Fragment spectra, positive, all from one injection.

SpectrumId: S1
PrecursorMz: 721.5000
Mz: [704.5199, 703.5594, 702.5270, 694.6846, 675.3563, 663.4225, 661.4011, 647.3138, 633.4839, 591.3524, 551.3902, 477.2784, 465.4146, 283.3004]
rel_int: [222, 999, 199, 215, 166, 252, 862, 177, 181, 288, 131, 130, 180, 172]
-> Ion formula probably C38H74O10P+. A better scan would help confirm this. RT 23.6 min.

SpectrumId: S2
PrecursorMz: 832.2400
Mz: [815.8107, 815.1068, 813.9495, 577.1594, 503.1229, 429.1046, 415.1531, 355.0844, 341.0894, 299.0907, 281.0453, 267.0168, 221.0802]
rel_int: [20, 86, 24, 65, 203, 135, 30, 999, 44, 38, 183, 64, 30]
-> Likely siloxane background ion. A better scan would help confirm this. Confidence 0.93. RT 23.6 min.

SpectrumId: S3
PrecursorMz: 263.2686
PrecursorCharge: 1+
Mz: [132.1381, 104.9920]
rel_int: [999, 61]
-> Ion formula probably C14H35N2O2+. Confidence 0.74. RT 23.7 min.
Annotated peaks: 132.1381 C7H18NO+

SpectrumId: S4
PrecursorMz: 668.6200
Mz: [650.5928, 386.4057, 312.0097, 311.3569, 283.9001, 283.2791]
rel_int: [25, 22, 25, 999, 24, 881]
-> Ion formula probably C41H82NO5+. A better scan would help confirm this. RT 23.8 min.

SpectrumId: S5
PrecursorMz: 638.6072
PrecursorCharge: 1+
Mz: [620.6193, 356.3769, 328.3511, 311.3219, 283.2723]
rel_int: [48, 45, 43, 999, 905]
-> Ion formula probably C40H80NO4+. A better scan would help confirm this. Some main peaks are unassigned, so the spectrum may be mixed. RT 24.0 min.

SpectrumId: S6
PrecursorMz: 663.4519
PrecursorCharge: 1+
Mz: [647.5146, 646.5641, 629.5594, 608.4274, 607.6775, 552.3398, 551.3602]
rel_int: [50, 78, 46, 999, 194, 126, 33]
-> Ion formula C42H64O4P+; adduct and structure open. A better scan would help confirm this. RT 24.0 min.

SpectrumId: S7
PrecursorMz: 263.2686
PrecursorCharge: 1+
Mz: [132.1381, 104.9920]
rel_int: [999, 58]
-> Ion formula probably C14H35N2O2+. Confidence 0.74. RT 24.2 min.
Annotated peaks: 132.1381 C7H18NO+

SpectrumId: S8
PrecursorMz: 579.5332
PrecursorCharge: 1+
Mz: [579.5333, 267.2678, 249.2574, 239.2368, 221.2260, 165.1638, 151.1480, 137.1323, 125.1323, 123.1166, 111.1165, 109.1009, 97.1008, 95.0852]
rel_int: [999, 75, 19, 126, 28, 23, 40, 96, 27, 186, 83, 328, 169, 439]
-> Ion formula probably C37H71O4+. RT 24.3 min.
Annotated peaks: 95.0852 C7H11+; 97.1008 C7H13+; 109.1009 C8H13+; 111.1165 C8H15+; 123.1166 C9H15+; 125.1323 C9H17+; 137.1323 C10H17+; 151.1480 C11H19+; 165.1638 C12H21+; 221.2260 C16H29+; 239.2368 C16H31O+; 249.2574 C18H33+; 267.2678 C18H35O+; 579.5333 C37H71O4+ (precursor)

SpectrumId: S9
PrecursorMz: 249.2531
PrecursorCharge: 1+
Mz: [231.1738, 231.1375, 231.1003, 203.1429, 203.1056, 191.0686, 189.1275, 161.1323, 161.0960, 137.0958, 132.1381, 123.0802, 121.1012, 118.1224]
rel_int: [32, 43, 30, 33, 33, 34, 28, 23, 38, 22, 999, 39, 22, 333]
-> Fragments with one fitting formula: 132.1381 C7H18NO+, 118.1224 C6H16NO+. No confident formula. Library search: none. RT 24.5 min.

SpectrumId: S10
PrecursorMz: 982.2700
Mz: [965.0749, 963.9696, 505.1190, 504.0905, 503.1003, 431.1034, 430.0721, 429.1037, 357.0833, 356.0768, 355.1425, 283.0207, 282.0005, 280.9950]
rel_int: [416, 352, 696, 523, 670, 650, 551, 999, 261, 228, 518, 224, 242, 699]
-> Likely siloxane background ion. A better scan would help confirm this. Confidence 0.90. RT 24.8 min.

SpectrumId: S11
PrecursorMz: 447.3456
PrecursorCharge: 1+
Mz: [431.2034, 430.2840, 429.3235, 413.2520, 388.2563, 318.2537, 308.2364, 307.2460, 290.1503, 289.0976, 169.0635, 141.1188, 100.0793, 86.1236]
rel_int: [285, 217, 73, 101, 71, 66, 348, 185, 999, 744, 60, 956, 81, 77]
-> Ion formula probably C28H47O4+. A better scan would help confirm this. Some main peaks are unassigned, so the spectrum may be mixed. RT 24.8 min.

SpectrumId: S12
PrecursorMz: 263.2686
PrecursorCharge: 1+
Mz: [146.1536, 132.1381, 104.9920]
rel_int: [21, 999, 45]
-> Ion formula probably C14H35N2O2+. Confidence 0.74. RT 24.8 min.
Annotated peaks: 132.1381 C7H18NO+

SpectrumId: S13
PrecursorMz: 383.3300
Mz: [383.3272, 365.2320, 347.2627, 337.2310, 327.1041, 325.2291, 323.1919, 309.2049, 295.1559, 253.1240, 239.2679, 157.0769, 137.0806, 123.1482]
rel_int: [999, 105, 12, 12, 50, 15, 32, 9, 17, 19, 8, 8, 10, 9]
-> Ion formula probably C27H43O+. A better scan would help confirm this. RT 24.9 min.

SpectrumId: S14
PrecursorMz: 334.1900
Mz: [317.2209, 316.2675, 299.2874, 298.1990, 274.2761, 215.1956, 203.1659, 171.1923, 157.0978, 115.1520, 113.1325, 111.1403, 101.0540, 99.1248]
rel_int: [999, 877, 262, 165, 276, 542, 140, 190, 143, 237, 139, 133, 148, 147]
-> Fragments with one fitting formula: 113.1325 C8H17+. No confident formula. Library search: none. RT 25.1 min.

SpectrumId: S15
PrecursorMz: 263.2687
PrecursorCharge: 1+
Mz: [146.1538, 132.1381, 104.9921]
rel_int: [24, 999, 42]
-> Ion formula probably C14H35N2O2+. Confidence 0.74. RT 25.7 min.
Annotated peaks: 132.1381 C7H18NO+

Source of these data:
Acquired on: LTQ Velos ETD
Study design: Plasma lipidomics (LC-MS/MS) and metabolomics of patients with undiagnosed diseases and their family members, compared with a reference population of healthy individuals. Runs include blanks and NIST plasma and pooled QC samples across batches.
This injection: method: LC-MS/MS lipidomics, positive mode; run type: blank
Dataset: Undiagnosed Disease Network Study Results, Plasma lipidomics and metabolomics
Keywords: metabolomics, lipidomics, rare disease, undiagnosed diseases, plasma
